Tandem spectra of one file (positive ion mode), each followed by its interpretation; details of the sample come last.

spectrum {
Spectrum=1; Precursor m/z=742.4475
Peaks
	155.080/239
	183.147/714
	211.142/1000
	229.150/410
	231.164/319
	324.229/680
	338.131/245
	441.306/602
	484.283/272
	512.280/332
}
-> [M+H]+ of C38H59N7O8; a weak lead is CCC(C)C(NC(=O)C(NC(=O)C1CCCN1C(=O)C(Cc1ccccc1)NC(=O)C1CCCN1C(=O)CN)C(C)CC)C(=O)NC(C(=O)O)C(C)C or something close to it. Class: Polypeptides. Elutes at 267 s.
Assigned peaks: 211.142 = C11H19N2O2+; 183.147 = C10H19N2O+; 155.080 = C7H11N2O2+
Chance of each structure for C38H59N7O8 [M+H]+: CCC(C)C(NC(=O)C(NC(=O)C1CCCN1C(=O)C(Cc1ccccc1)NC(=O)C1CCCN1C(=O)CN)C(C)CC)C(=O)NC(C(=O)O)C(C)C, p=42%; CCC(C)C(NC(=O)C1CCCN1C(=O)C(Cc1ccccc1)NC(=O)C1CCCN1C(=O)CN)C(=O)NC(CC(C)C)C(=O)NC(C(=O)O)C(C)C, p=12%; other, p=46%

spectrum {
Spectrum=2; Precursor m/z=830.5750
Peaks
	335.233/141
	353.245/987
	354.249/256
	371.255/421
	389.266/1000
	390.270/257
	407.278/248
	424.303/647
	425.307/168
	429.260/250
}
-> Likely 3-alpha-7-beta-12-keto, CC(CCC(=O)O)C1CCC2C3C(O)CC4CC(O)CCC4(C)C3CC(=O)C12C (C24H38O5, [2M+NH4]+). Class: Steroids and steroid derivatives. Another ion of the same compound would help confirm this. Elutes at 308 s.
Assigned peaks: 424.303 = C24H42NO5+; 389.266 = C24H37O4+; 371.255 = C24H35O3+; 353.245 = C24H33O2+; 335.233 = C24H31O+

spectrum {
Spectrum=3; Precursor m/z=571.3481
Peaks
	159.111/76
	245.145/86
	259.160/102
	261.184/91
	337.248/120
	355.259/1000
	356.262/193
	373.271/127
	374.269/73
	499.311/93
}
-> Ion formula probably C30H51O10+. A better scan would help confirm this. Much of the strong signal is not assigned to this ion. Elutes at 290 s.

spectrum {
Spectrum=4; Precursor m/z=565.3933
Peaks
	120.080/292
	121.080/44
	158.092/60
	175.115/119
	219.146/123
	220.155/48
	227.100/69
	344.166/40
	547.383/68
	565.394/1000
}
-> Losses from the precursor: H2O to 547.383. Fragments with one fitting formula: 120.080 C8H10N+. Possible markers: 120.080 (phenylalanine immonium). Elutes at 276 s.

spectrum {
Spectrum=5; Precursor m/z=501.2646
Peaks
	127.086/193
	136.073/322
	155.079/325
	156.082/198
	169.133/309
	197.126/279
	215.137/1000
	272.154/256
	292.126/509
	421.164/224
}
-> Ion formula probably C26H37N4O6+. This spectrum alone may not be enough to confirm it. Elutes at 227 s.
Assigned peaks: 292.126 = C14H18N3O4+; 215.137 = C10H19N2O3+; 197.126 = C10H17N2O2+; 169.133 = C9H17N2O+; 155.079 = C7H11N2O2+; 136.073 = C8H10NO+; 127.086 = C6H11N2O+
Chance of each structure for C26H36N4O6 [M+H]+: CCC(C)C(NC(=O)C1CCCN1C(=O)C(Cc1ccccc1)NC(=O)C1CCCN1C=O)C(=O)O (in silico), p=8%; CC(C)CC(NC(=O)C1CCCN1C(=O)C(Cc1ccccc1)NC(=O)C1CCCN1C=O)C(=O)O (in silico), p=4%; other, p=88%

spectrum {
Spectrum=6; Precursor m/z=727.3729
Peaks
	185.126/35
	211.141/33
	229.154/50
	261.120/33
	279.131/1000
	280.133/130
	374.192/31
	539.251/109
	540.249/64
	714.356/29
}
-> Not annotated. Elutes at 265 s.

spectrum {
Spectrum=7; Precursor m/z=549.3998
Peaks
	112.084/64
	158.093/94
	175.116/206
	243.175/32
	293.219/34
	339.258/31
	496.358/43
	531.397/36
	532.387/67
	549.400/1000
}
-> Ion formula probably C30H53N4O5+. Elutes at 303 s.
Assigned peaks: 549.400 = precursor; 293.219 = C17H29N2O2+; 175.116 = C6H15N4O2+; 158.093 = C11H12N+; 112.084 = C5H10N3+

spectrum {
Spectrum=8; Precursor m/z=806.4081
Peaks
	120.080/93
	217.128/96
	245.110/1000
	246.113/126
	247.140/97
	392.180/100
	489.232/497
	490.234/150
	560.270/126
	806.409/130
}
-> [M+H]+ of C41H55N7O10; a weak lead is CC(NC(=O)C(NC(=O)C(N)Cc1ccccc1)C(C)C)C(=O)N1CCCC1C(=O)NC(Cc1ccccc1)C(=O)N1CCCC1C(=O)NC(CCC(=O)O)C(=O)O or something close to it. Class: Carboxylic acids and derivatives. Elutes at 235 s.
Assigned peaks: 806.409 = precursor; 247.140 = C14H19N2O2+; 217.128 = C8H17N4O3+; 120.080 = C8H10N+
Chance of each structure for C41H55N7O10 [M+H]+: CC(NC(=O)C(NC(=O)C(N)Cc1ccccc1)C(C)C)C(=O)N1CCCC1C(=O)NC(Cc1ccccc1)C(=O)N1CCCC1C(=O)NC(CCC(=O)O)C(=O)O, p=59%; other, p=41%

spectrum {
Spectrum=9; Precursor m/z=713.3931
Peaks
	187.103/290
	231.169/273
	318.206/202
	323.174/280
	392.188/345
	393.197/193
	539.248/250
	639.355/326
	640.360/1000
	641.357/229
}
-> No annotation. Elutes at 262 s.

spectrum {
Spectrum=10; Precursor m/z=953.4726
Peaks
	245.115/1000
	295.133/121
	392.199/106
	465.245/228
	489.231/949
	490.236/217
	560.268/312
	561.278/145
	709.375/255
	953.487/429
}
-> Ion formula probably C50H65N8O11+. Elutes at 261 s.
Assigned peaks: 245.115 = C15H17O3+
Chance of each structure for C50H64N8O11 [M+H]+: CC(NC(=O)C(NC(=O)C(Cc1ccccc1)NC(=O)C(N)Cc1ccccc1)C(C)C)C(=O)N1CCCC1C(=O)NC(Cc1ccccc1)C(=O)N1CCCC1C(=O)NC(CCC(=O)O)C(=O)O (in silico), p=12%; other, p=88%

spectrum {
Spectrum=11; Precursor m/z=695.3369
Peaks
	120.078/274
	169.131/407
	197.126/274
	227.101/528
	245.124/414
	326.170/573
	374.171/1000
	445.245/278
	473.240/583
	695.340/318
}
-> C35H47N6O9+; most likely C35H46N6O9 as [M+H]+. No structure assigned. A better scan would help confirm this. Elutes at 239 s.
Assigned peaks: 695.340 = precursor; 197.126 = C10H17N2O2+; 169.131 = C9H17N2O+; 120.078 = C8H10N+
Chance of each structure for C35H46N6O9 [M+H]+: CC(C)C(NC(=O)C(CCC(=O)O)NC(=O)C1CCCN1C(=O)C(N)Cc1ccccc1)C(=O)NC(Cc1ccccc1)C(=O)NCC(=O)O (in silico), p=18%; other, p=82%

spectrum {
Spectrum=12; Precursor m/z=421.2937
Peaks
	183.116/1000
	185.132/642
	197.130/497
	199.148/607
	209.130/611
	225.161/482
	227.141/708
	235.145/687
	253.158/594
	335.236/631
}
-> [M+H]+ of C25H40O5; a weak lead is COC(=O)CCC(C)C1CCC2C3C(=O)CC4CC(O)CCC4(C)C3CC(O)C12C or something close to it. Class: Steroids and steroid derivatives. Elutes at 350 s.
Assigned peaks: 335.236 = C24H31O+; 227.141 = C16H19O+; 225.161 = C17H21+; 209.130 = C16H17+; 197.130 = C15H17+; 185.132 = C14H17+; 183.116 = C14H15+
Chance of each structure: COC(=O)CCC(C)C1CCC2C3C(=O)CC4CC(O)CCC4(C)C3CC(O)C12C as [M+H]+, p=40%; COC(=O)CCC(C)C1CC(O)C2C3C(O)CC4CC(O)CCC4(C)C3CC(O)C12C as [M+H-H2O]+, p=7%; other, p=53%

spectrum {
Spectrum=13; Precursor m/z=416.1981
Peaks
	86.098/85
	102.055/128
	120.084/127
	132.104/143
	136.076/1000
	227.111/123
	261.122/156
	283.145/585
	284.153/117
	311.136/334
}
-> Losses from the precursor: C5H8O4 to 284.153. Fragments with one fitting formula: 102.055 C4H8NO2+. Elutes at 250 s.

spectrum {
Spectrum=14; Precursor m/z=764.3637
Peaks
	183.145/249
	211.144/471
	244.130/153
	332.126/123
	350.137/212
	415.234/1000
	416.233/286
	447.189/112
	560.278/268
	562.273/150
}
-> Ion formula probably C35H54N7O10S+. Elutes at 229 s.
Assigned peaks: 211.144 = C11H19N2O2+
Chance of each structure for C35H53N7O10S [M+H]+: CC(C)CC(NC(=O)C1CCCN1C(=O)C(CCS(C)=O)NC(=O)C(NC(=O)C(N)C(C)O)C(C)O)C(=O)NC(Cc1c[nH]c2ccccc12)C(=O)O (in silico), p=11%; CCC(C)C(NC(=O)C1CCCN1C(=O)C(CCS(C)=O)NC(=O)C(NC(=O)C(N)C(C)O)C(C)O)C(=O)NC(Cc1c[nH]c2ccccc12)C(=O)O (in silico), p=4%; other, p=85%

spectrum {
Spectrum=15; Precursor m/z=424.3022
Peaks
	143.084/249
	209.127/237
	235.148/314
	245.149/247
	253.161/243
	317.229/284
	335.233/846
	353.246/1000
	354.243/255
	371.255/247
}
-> C24H42NO5+; most likely C24H38O5 as [M+NH4]+. No structure assigned. Class: Steroids and steroid derivatives. Elutes at 305 s.
Assigned peaks: 371.255 = C24H35O3+; 353.246 = C24H33O2+; 335.233 = C24H31O+; 317.229 = C17H33O5+; 143.084 = C11H11+
Chance of each structure for C24H38O5 [M+NH4]+: 7-Ketodeoxycholic acid, CC(CCC(=O)O)C1CCC2C3C(=O)CC4CC(O)CCC4(C)C3CC(O)C12C, p=38%; 3-alpha-7-beta-12-keto, CC(CCC(=O)O)C1CCC2C3C(O)CC4CC(O)CCC4(C)C3CC(=O)C12C, p=7%; other, p=55%

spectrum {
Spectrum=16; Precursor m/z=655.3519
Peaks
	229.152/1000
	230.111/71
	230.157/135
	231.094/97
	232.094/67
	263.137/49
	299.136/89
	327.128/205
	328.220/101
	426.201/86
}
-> C34H48N5O8+; most likely C34H47N5O8 as [M+H]+. No structure assigned. Class: Carboxylic acids and derivatives. What was isolated is the M+1 isotope of that ion. Elutes at 234 s.

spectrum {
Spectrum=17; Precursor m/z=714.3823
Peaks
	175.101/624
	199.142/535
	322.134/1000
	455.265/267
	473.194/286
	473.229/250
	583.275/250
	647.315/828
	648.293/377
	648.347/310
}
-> Not annotated. Elutes at 257 s.

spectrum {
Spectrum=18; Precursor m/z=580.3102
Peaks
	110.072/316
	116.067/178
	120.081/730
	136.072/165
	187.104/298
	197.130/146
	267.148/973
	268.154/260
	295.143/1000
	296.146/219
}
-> Likely CC(NC(=O)C(NC(=O)C(Cc1ccccc1)NC(=O)C(N)Cc1ccccc1)C(C)C)C(=O)N1CCCC1C(=O)O or a close isomer (C31H41N5O6, [M+H]+). Class: Polypeptides. Elutes at 229 s.
Assigned peaks: 267.148 = C17H19N2O+; 197.130 = C15H17+
Chance of each structure for C31H41N5O6 [M+H]+: CC(NC(=O)C(NC(=O)C(Cc1ccccc1)NC(=O)C(N)Cc1ccccc1)C(C)C)C(=O)N1CCCC1C(=O)O, p=74%; other, p=26%

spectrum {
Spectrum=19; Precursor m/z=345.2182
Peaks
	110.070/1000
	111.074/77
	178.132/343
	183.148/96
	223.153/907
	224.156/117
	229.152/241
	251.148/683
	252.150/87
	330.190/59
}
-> Reads as magnesium adduct ion (MgC13H34N2O5Na+). Elutes at 237 s.

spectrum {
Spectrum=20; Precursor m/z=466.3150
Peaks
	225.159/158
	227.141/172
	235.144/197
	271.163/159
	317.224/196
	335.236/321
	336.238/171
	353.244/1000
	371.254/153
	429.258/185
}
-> Ion formula probably C26H44NO6+. Elutes at 310 s.
Assigned peaks: 371.254 = C24H35O3+; 353.244 = C24H33O2+; 336.238 = C16H34NO6+; 335.236 = C24H31O+; 317.224 = C24H29+; 235.144 = C18H19+; 227.141 = C16H19O+; 225.159 = C17H21+

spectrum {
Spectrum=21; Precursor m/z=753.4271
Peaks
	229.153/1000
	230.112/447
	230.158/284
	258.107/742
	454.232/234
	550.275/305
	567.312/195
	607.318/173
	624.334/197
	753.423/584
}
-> Unassigned. Elutes at 251 s.

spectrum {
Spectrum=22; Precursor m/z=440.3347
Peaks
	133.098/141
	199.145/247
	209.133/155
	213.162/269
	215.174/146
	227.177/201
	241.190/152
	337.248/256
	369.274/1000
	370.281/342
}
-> Likely Cholic Acid, Methyl Ester, COC(=O)CCC(C)C1CCC2C3C(O)CC4CC(O)CCC4(C)C3CC(O)C12C or a close isomer (C25H42O5, [M+NH4]+). Class: Steroids and steroid derivatives. Elutes at 371 s.
Assigned peaks: 369.274 = C25H37O2+; 337.248 = C24H33O+; 241.190 = C18H25+; 227.177 = C17H23+; 213.162 = C16H21+; 199.145 = C15H19+; 133.098 = C10H13+
Chance of each structure for C25H42O5 [M+NH4]+: Cholic Acid, Methyl Ester, COC(=O)CCC(C)C1CCC2C3C(O)CC4CC(O)CCC4(C)C3CC(O)C12C, p=9%; COC(=O)CCC(C)C1CC(O)C2C3C(O)CC4CC(O)CCC4(C)C3CCC12C, p=6%; other, p=85%

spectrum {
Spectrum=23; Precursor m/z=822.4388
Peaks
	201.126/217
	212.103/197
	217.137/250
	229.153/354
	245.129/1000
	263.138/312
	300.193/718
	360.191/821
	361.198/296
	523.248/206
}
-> C42H60N7O10+; most likely C42H59N7O10 as [M+H]+. No structure assigned. Class: Carboxylic acids and derivatives. Elutes at 256 s.
Assigned peaks: 245.129 = C19H17+; 229.153 = C11H21N2O3+; 217.137 = C7H17N6O2+; 201.126 = C14H17O+
Chance of each structure for C42H59N7O10 [M+H]+: CC(C)CC(NC(=O)C(N)CO)C(=O)NC(C(=O)NC(Cc1ccc(O)cc1)C(=O)N1CCCC1C(=O)NC(Cc1ccccc1)C(=O)N1CCCC1C(=O)O)C(C)C (in silico), p=11%; CCC(C)C(NC(=O)C(N)CO)C(=O)NC(C(=O)NC(Cc1ccc(O)cc1)C(=O)N1CCCC1C(=O)NC(Cc1ccccc1)C(=O)N1CCCC1C(=O)O)C(C)C (in silico), p=4%; other, p=85%

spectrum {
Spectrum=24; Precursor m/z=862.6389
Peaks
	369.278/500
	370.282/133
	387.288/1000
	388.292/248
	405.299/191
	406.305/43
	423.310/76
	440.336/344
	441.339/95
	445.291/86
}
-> Ion formula probably C50H88NO10+. Another ion of the same compound would help confirm this. Elutes at 369 s.
Assigned peaks: 445.291 = C27H41O5+; 440.336 = C25H46NO5+; 369.278 = C25H37O2+

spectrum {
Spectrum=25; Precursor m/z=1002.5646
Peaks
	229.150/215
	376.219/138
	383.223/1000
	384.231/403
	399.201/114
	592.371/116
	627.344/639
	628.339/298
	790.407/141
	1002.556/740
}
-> C52H76N9O11+; most likely C52H75N9O11 as [M+H]+. No structure assigned. Elutes at 266 s.

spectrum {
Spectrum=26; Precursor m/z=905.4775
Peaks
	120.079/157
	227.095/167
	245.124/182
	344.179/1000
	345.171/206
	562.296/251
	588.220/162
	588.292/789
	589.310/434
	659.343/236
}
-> [M+H]+ of C46H64N8O11; a weak lead is CC(NC(=O)C(NC(=O)C(N)Cc1ccccc1)C(C)C)C(=O)N1CCCC1C(=O)NC(Cc1ccccc1)C(=O)N1CCCC1C(=O)NC(CCC(=O)O)C(=O)NC(C(=O)O)C(C)C or something close to it. Class: Carboxylic acids and derivatives. A better scan would help confirm this. Elutes at 257 s.
Assigned peaks: 120.079 = C8H10N+
Chance of each structure for C46H64N8O11 [M+H]+: CC(NC(=O)C(NC(=O)C(N)Cc1ccccc1)C(C)C)C(=O)N1CCCC1C(=O)NC(Cc1ccccc1)C(=O)N1CCCC1C(=O)NC(CCC(=O)O)C(=O)NC(C(=O)O)C(C)C, p=60%; other, p=40%

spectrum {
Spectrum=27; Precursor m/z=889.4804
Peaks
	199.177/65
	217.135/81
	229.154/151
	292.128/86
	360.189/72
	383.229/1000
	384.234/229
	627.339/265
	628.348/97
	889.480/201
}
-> [M+H]+ of C46H64N8O10; a weak lead is CCC(C)C(NC(=O)C1CCCN1C(=O)CNC(=O)C1CCCN1C(=O)C(Cc1ccccc1)NC(=O)C1CCCN1C(=O)C(Cc1ccc(O)cc1)NC(=O)C(N)C(C)C)C(=O)O or something close to it. Class: Carboxylic acids and derivatives. Elutes at 256 s.
Chance of each structure for C46H64N8O10 [M+H]+: CCC(C)C(NC(=O)C1CCCN1C(=O)CNC(=O)C1CCCN1C(=O)C(Cc1ccccc1)NC(=O)C1CCCN1C(=O)C(Cc1ccc(O)cc1)NC(=O)C(N)C(C)C)C(=O)O, p=38%; other, p=62%

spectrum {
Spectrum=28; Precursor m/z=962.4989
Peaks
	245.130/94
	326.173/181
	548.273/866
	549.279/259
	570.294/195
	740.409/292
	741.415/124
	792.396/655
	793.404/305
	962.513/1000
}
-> C48H68N9O12+; most likely C48H67N9O12 as [M+H]+. No structure assigned. Elutes at 257 s.
Chance of each structure for C48H67N9O12 [M+H]+: CC(NC(=O)C(N)C(C)C)C(=O)N1CCCC1C(=O)NC(Cc1ccccc1)C(=O)N1CCCC1C(=O)NC(CCC(=O)O)C(=O)NC(C(=O)NC(Cc1ccccc1)C(=O)NCC(=O)O)C(C)C (in silico), p=14%; other, p=86%

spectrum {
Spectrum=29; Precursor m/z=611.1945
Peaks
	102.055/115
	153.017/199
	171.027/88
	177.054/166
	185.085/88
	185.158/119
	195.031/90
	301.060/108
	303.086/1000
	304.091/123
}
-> Likely Hesperidin, COc1ccc(C2CC(=O)c3c(O)cc(OC4OC(COC5OC(C)C(O)C(O)C5O)C(O)C(O)C4O)cc3O2)cc1O or a close isomer (C28H34O15, [M+H]+). Class: Flavonoids. Elutes at 234 s.
Assigned peaks: 303.086 = C16H15O6+; 177.054 = C10H9O3+; 171.027 = C7H7O5+; 153.017 = C7H5O4+
Chance of each structure for C28H34O15 [M+H]+: COc1ccc(C2CC(=O)c3c(O)cc(OC4OC(C)C(O)C(O)C4OC4OC(CO)C(O)C(O)C4O)cc3O2)cc1O, p=4%; Hesperidin, COc1ccc(C2CC(=O)c3c(O)cc(OC4OC(COC5OC(C)C(O)C(O)C5O)C(O)C(O)C4O)cc3O2)cc1O, p=4%; COc1cc(O)cc(C2CC(=O)c3c(O)cc(OC4OC(CO)C(O)C(O)C4OC4OC(C)C(O)C(O)C4O)cc3O2)c1, p=3%; other, p=89%

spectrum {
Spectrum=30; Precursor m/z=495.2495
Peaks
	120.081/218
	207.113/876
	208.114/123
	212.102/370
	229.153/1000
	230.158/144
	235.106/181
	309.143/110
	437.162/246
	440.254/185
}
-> Ion formula probably C22H35N6O7+. This spectrum alone may not be enough to confirm it. Elutes at 235 s.
Assigned peaks: 235.106 = C12H15N2O3+; 229.153 = C11H21N2O3+; 212.102 = C9H14N3O3+; 207.113 = C16H15+; 120.081 = C8H10N+
Chance of each structure for C22H34N6O7 [M+H]+: NCC(=O)N1CCCC1C(=O)N1CCCC1C(=O)N1CCCC1C(=O)NC(CCC(N)=O)C(=O)O (in silico), p=12%; other, p=88%

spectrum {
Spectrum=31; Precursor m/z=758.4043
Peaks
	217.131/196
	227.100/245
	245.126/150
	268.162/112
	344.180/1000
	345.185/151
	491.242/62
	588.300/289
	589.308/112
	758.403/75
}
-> C37H56N7O10+; most likely C37H55N7O10 as [M+H]+. No structure assigned. Class: Carboxylic acids and derivatives. Elutes at 232 s.
Assigned peaks: 758.403 = precursor; 268.162 = C13H22N3O3+; 245.126 = C14H17N2O2+; 217.131 = C13H17N2O+
Chance of each structure for C37H55N7O10 [M+H]+: CC(NC(=O)C(N)C(C)C)C(=O)N1CCCC1C(=O)NC(Cc1ccccc1)C(=O)N1CCCC1C(=O)NC(CCC(=O)O)C(=O)NC(C(=O)O)C(C)C (in silico), p=22%; other, p=78%

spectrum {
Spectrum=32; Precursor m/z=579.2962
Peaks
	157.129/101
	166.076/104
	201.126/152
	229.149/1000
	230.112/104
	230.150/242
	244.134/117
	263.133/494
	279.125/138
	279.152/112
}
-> Unknown. Elutes at 242 s.

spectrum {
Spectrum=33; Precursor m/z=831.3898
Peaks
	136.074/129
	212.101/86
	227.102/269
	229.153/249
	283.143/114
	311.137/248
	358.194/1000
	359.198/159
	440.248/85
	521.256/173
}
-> Ion formula probably C43H55N6O11+. Elutes at 250 s.
Assigned peaks: 229.153 = C11H21N2O3+; 212.101 = C9H14N3O3+; 136.074 = C8H10NO+

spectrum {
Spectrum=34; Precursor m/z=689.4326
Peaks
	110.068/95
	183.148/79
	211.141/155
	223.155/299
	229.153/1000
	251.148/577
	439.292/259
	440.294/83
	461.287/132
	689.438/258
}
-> C34H57N8O7+; most likely C34H56N8O7 as [M+H]+. No structure assigned. Elutes at 234 s.
Assigned peaks: 229.153 = C11H21N2O3+; 183.148 = C10H19N2O+
Chance of each structure for C34H56N8O7 [M+H]+: CC(C)CC(NC(=O)C1CCCN1C(=O)C(CC(C)C)NC(=O)C1CCCN1C(=O)C(CC(C)C)NC(=O)C(N)Cc1cnc[nH]1)C(=O)O, p=28%; other, p=72%

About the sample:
Organism: Mus musculus
Instrument: maXis
Preparation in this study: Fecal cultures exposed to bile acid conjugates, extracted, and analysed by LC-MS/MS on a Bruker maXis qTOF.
Study design: Fecal cultures were incubated with microbially conjugated bile acids (amino acid conjugates of Gly, Ile, Leu, Phe, Tyr) at three concentrations. Blanks, extraction blanks, no-sample wells and unexposed fecal samples serve as controls.
Material: fecal culture
Method: LC-MS maXis
Treatment: Phe-conjugated bile acid
Dose: 50 uM
Dataset: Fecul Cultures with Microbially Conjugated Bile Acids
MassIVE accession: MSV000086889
